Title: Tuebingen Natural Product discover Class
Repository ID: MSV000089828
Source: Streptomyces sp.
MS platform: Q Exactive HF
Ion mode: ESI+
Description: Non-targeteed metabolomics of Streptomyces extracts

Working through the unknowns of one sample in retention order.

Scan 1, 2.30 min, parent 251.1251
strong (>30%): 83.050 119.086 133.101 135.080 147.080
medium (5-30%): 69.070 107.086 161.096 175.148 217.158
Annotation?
Ion formula probably C12H20NaO4+. This ion alone may not settle the call. (p = 0.89).
Peak formulas, by exact mass: 161.096 = C11H13O+ (loss of CH7NaO3); 147.080 = C10H11O+; 135.080 = C9H11O+; 133.101 = C10H13+; 119.086 = C9H11+; 107.086 = C8H11+; 83.050 = C5H7O+; 69.070 = C5H9+

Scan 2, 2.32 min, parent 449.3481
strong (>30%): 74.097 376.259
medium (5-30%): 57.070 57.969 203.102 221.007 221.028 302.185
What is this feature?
Low-mass fragments fit 74.097 C4H12N+, 57.070 C4H9+.

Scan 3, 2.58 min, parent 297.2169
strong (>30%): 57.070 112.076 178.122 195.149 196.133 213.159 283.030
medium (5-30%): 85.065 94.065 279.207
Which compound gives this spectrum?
Ion formula probably C16H29N2O3+. (p = 0.69).
Peak formulas, by exact mass: 279.207 = C16H27N2O2+ (loss of H2O); 213.159 = C11H21N2O2+ (loss of C5H8O); 196.133 = C11H18NO2+; 195.149 = C11H19N2O+; 178.122 = C11H16NO+; 112.076 = C6H10NO+; 94.065 = C6H8N+; 85.065 = C5H9O+; 57.070 = C4H9+
